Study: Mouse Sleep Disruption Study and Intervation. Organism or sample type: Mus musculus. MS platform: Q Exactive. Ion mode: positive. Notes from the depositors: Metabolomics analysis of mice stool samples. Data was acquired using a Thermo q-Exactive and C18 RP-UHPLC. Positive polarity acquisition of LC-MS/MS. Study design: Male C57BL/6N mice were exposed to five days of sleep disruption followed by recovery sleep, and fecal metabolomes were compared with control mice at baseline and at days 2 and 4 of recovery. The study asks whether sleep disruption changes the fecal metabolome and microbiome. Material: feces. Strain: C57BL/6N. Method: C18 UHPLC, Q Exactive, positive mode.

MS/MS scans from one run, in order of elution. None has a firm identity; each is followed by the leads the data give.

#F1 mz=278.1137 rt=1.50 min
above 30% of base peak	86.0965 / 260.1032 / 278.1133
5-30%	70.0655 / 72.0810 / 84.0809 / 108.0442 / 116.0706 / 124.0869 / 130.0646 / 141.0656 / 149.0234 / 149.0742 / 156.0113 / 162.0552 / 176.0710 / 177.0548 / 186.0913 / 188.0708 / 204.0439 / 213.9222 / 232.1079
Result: C13H16N3O4+; most likely C13H15N3O4 as [M+H]+. No structure assigned. (p = 0.77).
Fragment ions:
  278.1133 C13H16N3O4+ (precursor)
  260.1032 C13H14N3O3+ (loss of H2O)
  232.1079 C12H14N3O2+ (loss of CH2O2)
  188.0708 C11H10NO2+ (loss of C2H6N2O2)
  186.0913 C12H12NO+ (loss of CH4N2O3)
  177.0548 C10H9O3+
  176.0710 C10H10NO2+
  162.0552 C9H8NO2+
  149.0234 C8H5O3+
  141.0656 C6H9N2O2+
  130.0646 C9H8N+
  124.0869 C6H10N3+
  116.0706 C5H10NO2+
  108.0442 C6H6NO+
  86.0965 C5H12N+
  84.0809 C5H10N+
  72.0810 C4H10N+
  70.0655 C4H8N+
Possible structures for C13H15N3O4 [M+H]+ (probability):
  3-hydroxy-5-nitro-3-piperidin-1-yl-1H-indol-2-one, O=C1Nc2ccc([N+](=O)[O-])cc2C1(O)N1CCCCC1: 0.43
  CC(C)CCc1cc(C(=O)O)nc2nc(O)[nH]c(=O)c12: 0.06
  other: 0.51

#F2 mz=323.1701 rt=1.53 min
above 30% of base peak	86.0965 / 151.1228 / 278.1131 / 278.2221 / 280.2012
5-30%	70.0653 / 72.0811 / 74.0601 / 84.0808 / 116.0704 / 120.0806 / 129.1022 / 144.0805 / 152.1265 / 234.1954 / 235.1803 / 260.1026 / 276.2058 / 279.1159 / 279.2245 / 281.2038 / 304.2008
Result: Neutral losses: C2H7N to 278.1131. Fragments with one fitting formula: 151.1228 C9H15N2+, 144.0805 C10H10N+, 120.0806 C8H10N+, 116.0704 C5H10NO2+, 86.0965 C5H12N+, 84.0808 C5H10N+, 74.0601 C3H8NO+, 72.0811 C4H10N+, 70.0653 C4H8N+. Commonly read as 86.0965 (leucine or isoleucine immonium), 84.0808 (lysine or pipecolate immonium), 70.0653 (proline immonium), though other structures fit. No confident formula. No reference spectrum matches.

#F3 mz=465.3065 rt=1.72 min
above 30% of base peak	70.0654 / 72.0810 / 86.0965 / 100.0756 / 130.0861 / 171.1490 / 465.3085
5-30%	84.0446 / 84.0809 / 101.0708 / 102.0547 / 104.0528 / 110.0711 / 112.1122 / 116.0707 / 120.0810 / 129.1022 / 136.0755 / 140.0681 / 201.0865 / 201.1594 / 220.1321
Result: C24H41N4O5+; most likely C24H40N4O5 as [M+H]+. No structure assigned. (p = 0.73).
Fragment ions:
  465.3085 C24H41N4O5+ (precursor)
  201.1594 C10H21N2O2+
  201.0865 C8H13N2O4+
  171.1490 C9H19N2O+
  136.0755 C8H10NO+
  130.0861 C6H12NO2+
  129.1022 C6H13N2O+
  120.0810 C8H10N+
  116.0707 C5H10NO2+
  112.1122 C7H14N+
  110.0711 C5H8N3+
  102.0547 C4H8NO2+
  101.0708 C4H9N2O+
  100.0756 C5H10NO+
  86.0965 C5H12N+
  84.0809 C5H10N+
  84.0446 C4H6NO+
  72.0810 C4H10N+
  70.0654 C4H8N+
Possible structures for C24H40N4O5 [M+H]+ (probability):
  CC(=O)NCCCNCCCCN(CCCNC(=O)C(C)O)C(=O)CCc1ccc(O)cc1 (in silico): 0.11
  other: 0.89

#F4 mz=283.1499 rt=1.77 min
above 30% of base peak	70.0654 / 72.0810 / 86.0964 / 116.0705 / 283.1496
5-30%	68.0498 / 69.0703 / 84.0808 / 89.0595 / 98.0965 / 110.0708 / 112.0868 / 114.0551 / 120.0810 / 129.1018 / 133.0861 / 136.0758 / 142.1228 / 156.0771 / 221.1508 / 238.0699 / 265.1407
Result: Neutral losses: H2O to 265.1407. Ranked ion formulas (unconfirmed): C11H19N6O3+ 0.58; C10H23N2O7+ 0.34. The first would be C11H18N6O3 as [M+H]+. Under C11H19N6O3+: fragments: 265.1407 C11H17N6O2+, 221.1508 C10H17N6+, 156.0771 C6H10N3O2+, 142.1228 C8H16NO+, 136.0758 C8H10NO+, 129.1018 C6H13N2O+, 120.0810 C8H10N+, 116.0705 C5H10NO2+, 114.0551 C5H8NO2+, 112.0868 C5H10N3+, 110.0708 C5H8N3+, 98.0965 C6H12N+, 86.0964 C5H12N+, 84.0808 C5H10N+, 72.0810 C4H10N+, 70.0654 C4H8N+, 69.0703 C5H9+, 68.0498 C4H6N+. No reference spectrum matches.

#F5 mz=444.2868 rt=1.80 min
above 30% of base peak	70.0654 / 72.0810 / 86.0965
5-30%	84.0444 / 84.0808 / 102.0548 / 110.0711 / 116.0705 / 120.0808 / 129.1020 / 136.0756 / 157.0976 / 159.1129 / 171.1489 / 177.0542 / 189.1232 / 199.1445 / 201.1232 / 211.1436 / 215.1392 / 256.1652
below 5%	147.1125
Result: Fragments with one fitting formula: 159.1129 C7H15N2O2+, 120.0808 C8H10N+, 116.0705 C5H10NO2+, 110.0711 C5H8N3+, 102.0548 C4H8NO2+, 86.0965 C5H12N+, 84.0808 C5H10N+, 84.0444 C4H6NO+, 72.0810 C4H10N+, 70.0654 C4H8N+. Commonly read as 86.0965 (leucine or isoleucine immonium), 84.0808 (lysine or pipecolate immonium), 70.0654 (proline immonium), though other structures fit. No confident formula. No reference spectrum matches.

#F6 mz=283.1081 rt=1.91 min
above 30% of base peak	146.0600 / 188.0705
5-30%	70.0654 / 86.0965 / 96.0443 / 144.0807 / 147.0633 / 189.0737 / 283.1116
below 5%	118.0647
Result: Ion formula probably C16H15N2O3+. This scan alone may not settle the call. (p = 0.90).
Fragment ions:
  188.0705 C11H10NO2+ (loss of C5H5NO)
  146.0600 C9H8NO+
  144.0807 C10H10N+
  118.0647 C8H8N+
  96.0443 C5H6NO+
  70.0654 C4H8N+
Possible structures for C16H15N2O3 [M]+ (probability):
  O=C(O)C(Cc1c[nH]c2ccccc12)[n+]1cccc(O)c1 (in silico): 0.18
  other: 0.82

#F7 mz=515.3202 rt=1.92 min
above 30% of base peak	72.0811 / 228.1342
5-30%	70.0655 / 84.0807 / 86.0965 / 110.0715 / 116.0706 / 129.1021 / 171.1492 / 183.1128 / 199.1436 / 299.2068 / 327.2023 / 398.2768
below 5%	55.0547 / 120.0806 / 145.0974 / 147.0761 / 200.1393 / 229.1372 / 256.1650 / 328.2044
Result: C23H43N6O7+; most likely C23H42N6O7 as [M+H]+. No structure assigned. (p = 0.80).
Fragment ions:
  398.2768 C19H36N5O4+
  327.2023 C15H27N4O4+
  299.2068 C14H27N4O3+
  256.1650 C12H22N3O3+
  228.1342 C10H18N3O3+
  200.1393 C9H18N3O2+
  199.1436 C10H19N2O2+
  183.1128 C9H15N2O2+
  171.1492 C9H19N2O+
  129.1021 C6H13N2O+
  116.0706 C5H10NO2+
  110.0715 C5H8N3+
  86.0965 C5H12N+
  84.0807 C5H10N+
  72.0811 C4H10N+
  70.0655 C4H8N+
  55.0547 C4H7+
Possible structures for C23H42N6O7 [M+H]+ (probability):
  CC(NC(=O)C(NC(=O)C(C)NC(=O)CNC(=O)C(NC(=O)C(N)C(C)C)C(C)C)C(C)C)C(=O)O (in silico): 0.13
  other: 0.87

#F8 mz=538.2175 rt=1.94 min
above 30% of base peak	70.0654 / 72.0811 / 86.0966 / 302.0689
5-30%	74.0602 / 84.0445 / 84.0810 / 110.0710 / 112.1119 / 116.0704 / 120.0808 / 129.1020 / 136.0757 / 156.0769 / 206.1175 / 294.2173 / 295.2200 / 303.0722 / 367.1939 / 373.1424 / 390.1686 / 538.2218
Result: C25H36N3O8S+; most likely C25H35N3O8S as [M+H]+. No structure assigned. This scan alone may not settle the call. (p = 0.84).
Fragment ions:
  538.2218 C25H36N3O8S+ (precursor)
  367.1939 C20H31O4S+
  302.0689 C12H16NO6S+
  295.2200 C17H31N2S+
  294.2173 C16H28N3O2+
  206.1175 C12H16NO2+
  156.0769 C6H10N3O2+
  136.0757 C8H10NO+
  129.1020 C6H13N2O+
  120.0808 C8H10N+
  116.0704 C5H10NO2+
  112.1119 C7H14N+
  110.0710 C5H8N3+
  86.0966 C5H12N+
  84.0810 C5H10N+
  84.0445 C4H6NO+
  74.0602 C3H8NO+
  72.0811 C4H10N+
  70.0654 C4H8N+

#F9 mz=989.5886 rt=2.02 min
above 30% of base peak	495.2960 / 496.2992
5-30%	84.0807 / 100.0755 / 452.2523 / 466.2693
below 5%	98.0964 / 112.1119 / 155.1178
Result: Ion formula probably C56H77N8O8+. (p = 0.69).
Fragment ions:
  112.1119 C7H14N+
  100.0755 C5H10NO+
  84.0807 C5H10N+

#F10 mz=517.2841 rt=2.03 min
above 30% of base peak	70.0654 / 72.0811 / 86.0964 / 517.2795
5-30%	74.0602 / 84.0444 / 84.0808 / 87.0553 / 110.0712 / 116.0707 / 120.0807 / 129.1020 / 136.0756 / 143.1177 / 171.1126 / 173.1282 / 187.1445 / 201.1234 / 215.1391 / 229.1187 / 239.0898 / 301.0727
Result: Fragments with one fitting formula: 120.0807 C8H10N+, 116.0707 C5H10NO2+, 110.0712 C5H8N3+, 87.0553 C3H7N2O+, 86.0964 C5H12N+, 84.0808 C5H10N+, 84.0444 C4H6NO+, 74.0602 C3H8NO+, 72.0811 C4H10N+, 70.0654 C4H8N+. Commonly read as 86.0964 (leucine or isoleucine immonium), 84.0808 (lysine or pipecolate immonium), 70.0654 (proline immonium), though other structures fit. No confident formula. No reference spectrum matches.

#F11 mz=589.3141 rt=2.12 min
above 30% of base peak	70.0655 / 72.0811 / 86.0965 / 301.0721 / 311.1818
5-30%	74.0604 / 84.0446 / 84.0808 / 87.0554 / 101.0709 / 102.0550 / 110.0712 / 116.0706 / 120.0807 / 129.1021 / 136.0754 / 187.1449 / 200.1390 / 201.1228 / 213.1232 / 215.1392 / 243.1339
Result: Fragments with one fitting formula: 120.0807 C8H10N+, 116.0706 C5H10NO2+, 110.0712 C5H8N3+, 102.0550 C4H8NO2+, 101.0709 C4H9N2O+, 87.0554 C3H7N2O+, 86.0965 C5H12N+, 84.0808 C5H10N+, 84.0446 C4H6NO+, 74.0604 C3H8NO+, 72.0811 C4H10N+, 70.0655 C4H8N+. Commonly read as 86.0965 (leucine or isoleucine immonium), 84.0446 (glutamate or glutamine fragment), 70.0655 (proline immonium), though other structures fit. No confident formula. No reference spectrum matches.

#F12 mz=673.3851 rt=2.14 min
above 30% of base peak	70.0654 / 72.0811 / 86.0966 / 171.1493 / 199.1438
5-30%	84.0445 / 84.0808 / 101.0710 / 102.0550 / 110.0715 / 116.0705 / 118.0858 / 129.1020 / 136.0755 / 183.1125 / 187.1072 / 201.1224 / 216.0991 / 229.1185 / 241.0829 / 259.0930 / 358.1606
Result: Fragments with one fitting formula: 171.1493 C9H19N2O+, 118.0858 C5H12NO2+, 116.0705 C5H10NO2+, 102.0550 C4H8NO2+, 101.0710 C4H9N2O+, 86.0966 C5H12N+, 84.0808 C5H10N+, 84.0445 C4H6NO+, 72.0811 C4H10N+, 70.0654 C4H8N+. Commonly read as 86.0966 (leucine or isoleucine immonium), 70.0654 (proline immonium), though other structures fit. No confident formula. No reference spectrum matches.

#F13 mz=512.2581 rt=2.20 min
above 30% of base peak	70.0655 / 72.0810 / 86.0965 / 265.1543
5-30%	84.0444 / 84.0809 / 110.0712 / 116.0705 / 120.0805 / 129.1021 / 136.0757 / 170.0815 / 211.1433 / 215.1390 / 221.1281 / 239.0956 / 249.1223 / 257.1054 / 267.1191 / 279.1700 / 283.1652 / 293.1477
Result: Fragments with one fitting formula: 170.0815 C8H12NO3+, 136.0757 C8H10NO+, 120.0805 C8H10N+, 116.0705 C5H10NO2+, 86.0965 C5H12N+, 84.0809 C5H10N+, 84.0444 C4H6NO+, 72.0810 C4H10N+, 70.0655 C4H8N+. Commonly read as 136.0757 (tyrosine immonium), 120.0805 (phenylalanine immonium), 86.0965 (leucine or isoleucine immonium), though other structures fit. No confident formula. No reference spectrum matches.

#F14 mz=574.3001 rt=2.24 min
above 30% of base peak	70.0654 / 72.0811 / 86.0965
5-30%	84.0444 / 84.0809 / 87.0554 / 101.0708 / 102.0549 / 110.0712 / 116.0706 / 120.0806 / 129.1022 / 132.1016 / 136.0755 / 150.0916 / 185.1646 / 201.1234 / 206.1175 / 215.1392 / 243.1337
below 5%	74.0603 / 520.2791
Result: Fragments with one fitting formula: 150.0916 C9H12NO+, 120.0806 C8H10N+, 116.0706 C5H10NO2+, 102.0549 C4H8NO2+, 101.0708 C4H9N2O+, 87.0554 C3H7N2O+, 86.0965 C5H12N+, 84.0809 C5H10N+, 84.0444 C4H6NO+, 72.0811 C4H10N+, 70.0654 C4H8N+. Commonly read as 86.0965 (leucine or isoleucine immonium), 84.0809 (lysine or pipecolate immonium), 70.0654 (proline immonium), though other structures fit. No confident formula. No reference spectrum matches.

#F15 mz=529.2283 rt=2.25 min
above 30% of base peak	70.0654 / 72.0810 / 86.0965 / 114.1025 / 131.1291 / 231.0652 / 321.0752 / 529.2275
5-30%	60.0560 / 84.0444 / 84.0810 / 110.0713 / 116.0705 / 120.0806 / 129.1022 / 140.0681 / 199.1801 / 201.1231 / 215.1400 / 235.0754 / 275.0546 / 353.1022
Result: Ion formula probably C26H33N4O8+. This scan alone may not settle the call. (p = 0.69).
Fragment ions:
  529.2275 C26H33N4O8+ (precursor)
  353.1022 C20H17O6+
  321.0752 C19H13O5+
  275.0546 C14H11O6+
  235.0754 C16H11O2+
  215.1400 C10H19N2O3+
  201.1231 C9H17N2O3+
  199.1801 C11H23N2O+
  131.1291 C5H15N4+
  129.1022 C6H13N2O+
  120.0806 C8H10N+
  116.0705 C5H10NO2+
  114.1025 C5H12N3+
  110.0713 C5H8N3+
  86.0965 C5H12N+
  84.0810 C5H10N+
  84.0444 C4H6NO+
  72.0810 C4H10N+
  70.0654 C4H8N+

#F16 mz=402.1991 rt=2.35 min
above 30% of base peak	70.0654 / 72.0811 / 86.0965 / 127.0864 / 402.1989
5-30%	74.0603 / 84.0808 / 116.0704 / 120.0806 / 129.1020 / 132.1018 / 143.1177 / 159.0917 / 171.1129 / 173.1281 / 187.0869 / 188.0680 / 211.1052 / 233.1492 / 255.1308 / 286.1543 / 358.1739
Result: Fragments with one fitting formula: 171.1129 C8H15N2O2+, 159.0917 C10H11N2+, 120.0806 C8H10N+, 116.0704 C5H10NO2+, 86.0965 C5H12N+, 84.0808 C5H10N+, 74.0603 C3H8NO+, 72.0811 C4H10N+, 70.0654 C4H8N+. Commonly read as 86.0965 (leucine or isoleucine immonium), 84.0808 (lysine or pipecolate immonium), 70.0654 (proline immonium), though other structures fit. No confident formula. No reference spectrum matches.

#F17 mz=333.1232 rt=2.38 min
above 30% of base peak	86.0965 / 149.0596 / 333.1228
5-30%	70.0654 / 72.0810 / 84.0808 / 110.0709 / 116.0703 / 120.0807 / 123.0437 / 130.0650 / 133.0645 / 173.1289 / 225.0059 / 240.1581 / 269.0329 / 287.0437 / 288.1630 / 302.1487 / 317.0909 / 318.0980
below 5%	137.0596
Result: Ion formula probably C20H17N2O3+. This scan alone may not settle the call.

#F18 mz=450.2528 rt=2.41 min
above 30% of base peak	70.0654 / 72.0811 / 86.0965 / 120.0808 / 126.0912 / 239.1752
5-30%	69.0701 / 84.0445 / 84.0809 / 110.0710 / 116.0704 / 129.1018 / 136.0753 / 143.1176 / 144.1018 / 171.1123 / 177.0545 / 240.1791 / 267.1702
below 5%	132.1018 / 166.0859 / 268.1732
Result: Fragments with one fitting formula: 120.0808 C8H10N+, 116.0704 C5H10NO2+, 110.0710 C5H8N3+, 86.0965 C5H12N+, 84.0809 C5H10N+, 84.0445 C4H6NO+, 72.0811 C4H10N+, 70.0654 C4H8N+, 69.0701 C5H9+. Commonly read as 120.0808 (phenylalanine immonium), 86.0965 (leucine or isoleucine immonium), 84.0809 (lysine or pipecolate immonium), though other structures fit. Ranked ion formulas (unconfirmed): C22H36N5O3S+ 0.16. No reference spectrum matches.

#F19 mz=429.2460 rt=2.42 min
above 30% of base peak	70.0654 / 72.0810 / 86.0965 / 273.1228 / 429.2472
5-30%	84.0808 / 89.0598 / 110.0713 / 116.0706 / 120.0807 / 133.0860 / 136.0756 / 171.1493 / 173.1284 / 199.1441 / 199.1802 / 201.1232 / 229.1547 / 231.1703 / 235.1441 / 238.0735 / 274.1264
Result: Fragments with one fitting formula: 171.1493 C9H19N2O+, 133.0860 C6H13O3+, 120.0807 C8H10N+, 116.0706 C5H10NO2+, 89.0598 C4H9O2+, 86.0965 C5H12N+, 84.0808 C5H10N+, 72.0810 C4H10N+, 70.0654 C4H8N+. Commonly read as 86.0965 (leucine or isoleucine immonium), 70.0654 (proline immonium), though other structures fit. Ranked ion formulas (unconfirmed): C18H33N6O6+ 0.22. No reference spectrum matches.

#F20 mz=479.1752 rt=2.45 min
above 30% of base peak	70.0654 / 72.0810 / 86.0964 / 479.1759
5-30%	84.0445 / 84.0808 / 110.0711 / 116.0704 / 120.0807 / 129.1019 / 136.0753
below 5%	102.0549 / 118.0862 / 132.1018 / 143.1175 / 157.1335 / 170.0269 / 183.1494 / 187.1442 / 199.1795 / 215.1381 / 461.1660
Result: Ranked ion formulas (unconfirmed): C20H22F3N8O3+ 0.88. The first would be C20H21F3N8O3 as [M+H]+. Under C20H22F3N8O3+: peaks explained: 461.1660 C20H20F3N8O2+, 170.0269 C5H2F2N5+, 136.0753 C8H10NO+, 129.1019 C6H13N2O+, 120.0807 C8H10N+, 116.0704 C5H10NO2+, 110.0711 C5H8N3+, 102.0549 C4H8NO2+, 86.0964 C5H12N+, 84.0808 C5H10N+, 84.0445 C4H6NO+, 72.0810 C4H10N+, 70.0654 C4H8N+. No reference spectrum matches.

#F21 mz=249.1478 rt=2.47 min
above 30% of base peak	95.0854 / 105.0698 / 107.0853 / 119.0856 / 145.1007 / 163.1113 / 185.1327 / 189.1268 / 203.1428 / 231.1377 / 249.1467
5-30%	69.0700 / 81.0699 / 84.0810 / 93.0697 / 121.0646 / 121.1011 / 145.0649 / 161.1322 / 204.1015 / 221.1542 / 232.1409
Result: Neutral losses: H2O to 231.1377, CH2O2 to 203.1428, C2H4O2 to 189.1268, CH2O2 + H2O to 185.1327. Fragments with one fitting formula: 161.1322 C12H17+, 145.1007 C11H13+, 121.1011 C9H13+, 119.0856 C9H11+, 107.0853 C8H11+, 105.0698 C8H9+, 95.0854 C7H11+, 93.0697 C7H9+, 84.0810 C5H10N+, 81.0699 C6H9+, 69.0700 C5H9+. No confident formula. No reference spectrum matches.

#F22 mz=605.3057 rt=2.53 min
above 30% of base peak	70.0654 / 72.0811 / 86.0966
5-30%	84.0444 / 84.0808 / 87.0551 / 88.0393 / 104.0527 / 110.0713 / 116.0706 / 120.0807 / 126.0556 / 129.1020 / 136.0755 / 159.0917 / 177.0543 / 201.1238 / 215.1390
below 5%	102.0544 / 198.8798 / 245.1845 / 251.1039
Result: Fragments with one fitting formula: 159.0917 C10H11N2+, 126.0556 C6H8NO2+, 120.0807 C8H10N+, 116.0706 C5H10NO2+, 88.0393 C3H6NO2+, 87.0551 C3H7N2O+, 86.0966 C5H12N+, 84.0808 C5H10N+, 84.0444 C4H6NO+, 72.0811 C4H10N+, 70.0654 C4H8N+. Commonly read as 120.0807 (phenylalanine immonium), 86.0966 (leucine or isoleucine immonium), 84.0808 (lysine or pipecolate immonium), though other structures fit. Ranked ion formulas (unconfirmed): C31H45N2O10+ 0.15. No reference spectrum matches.
